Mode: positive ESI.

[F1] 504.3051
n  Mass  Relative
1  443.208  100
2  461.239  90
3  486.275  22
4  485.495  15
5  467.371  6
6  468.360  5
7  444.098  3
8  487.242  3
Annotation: Composition C23H48NNaO7P+; not identified further. A better scan would help confirm this. Much of the strong signal is not assigned to this ion. Observed at 9.4 min.

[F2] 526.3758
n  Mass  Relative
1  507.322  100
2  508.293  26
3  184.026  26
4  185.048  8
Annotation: Composition C26H55NO7P+; not identified further. The selected precursor is its M+2 isotope peak. Observed at 9.1 min.

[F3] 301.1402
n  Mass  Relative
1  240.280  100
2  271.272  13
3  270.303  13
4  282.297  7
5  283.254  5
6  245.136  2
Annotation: Tentative composition C16H22NaO4+. A better scan would help confirm this. Much of the strong signal is not assigned to this ion. Observed at 9.4 min.

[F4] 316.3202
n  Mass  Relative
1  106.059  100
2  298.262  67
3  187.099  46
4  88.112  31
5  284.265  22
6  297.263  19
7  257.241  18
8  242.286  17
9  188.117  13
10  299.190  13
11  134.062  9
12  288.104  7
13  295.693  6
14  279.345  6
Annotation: Tentative composition C19H42NO2+. Observed at 9.4 min.

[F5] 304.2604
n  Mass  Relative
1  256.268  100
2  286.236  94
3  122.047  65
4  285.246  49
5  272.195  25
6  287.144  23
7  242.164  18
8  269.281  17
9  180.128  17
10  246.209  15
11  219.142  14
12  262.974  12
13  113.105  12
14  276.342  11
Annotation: Composition C18H35NNaO+; not identified further. This ion alone may not settle the call. Much of the strong signal is not assigned to this ion. Observed at 9.4 min.

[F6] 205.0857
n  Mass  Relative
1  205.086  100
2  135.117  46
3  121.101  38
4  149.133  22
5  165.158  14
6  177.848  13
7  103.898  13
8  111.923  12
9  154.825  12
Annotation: Composition C12H13O3+; not identified further. A better scan would help confirm this. Observed at 9.5 min.

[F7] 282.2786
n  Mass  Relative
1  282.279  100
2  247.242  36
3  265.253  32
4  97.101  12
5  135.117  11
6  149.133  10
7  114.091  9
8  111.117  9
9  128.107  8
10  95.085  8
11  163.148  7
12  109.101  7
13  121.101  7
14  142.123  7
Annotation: A weak lead: FA 18:1 amide, C18H35NO, [M+H]+. Observed at 9.5 min.
Peak formulas, by exact mass: m/z 95.085 C7H11+ | m/z 97.101 C7H13+ | m/z 109.101 C8H13+ | m/z 111.117 C8H15+ | m/z 114.091 C6H12NO+ | m/z 121.101 C9H13+ | m/z 128.107 C7H14NO+ | m/z 135.117 C10H15+ | m/z 142.123 C8H16NO+ | m/z 149.133 C11H17+ | m/z 247.242 C18H31+ (H2O + NH3 lost) | m/z 265.253 C18H33O+ (NH3 lost) | m/z 282.279 precursor

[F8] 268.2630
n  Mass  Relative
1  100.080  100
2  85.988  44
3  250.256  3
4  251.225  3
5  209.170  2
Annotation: Tentative composition C17H34NO+. Much of the strong signal is not assigned to this ion. Observed at 9.3 min.

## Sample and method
Source: Homo sapiens
Method: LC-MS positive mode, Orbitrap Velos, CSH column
Extract: modified Folch chloroform/methanol
Material: plasma
Study: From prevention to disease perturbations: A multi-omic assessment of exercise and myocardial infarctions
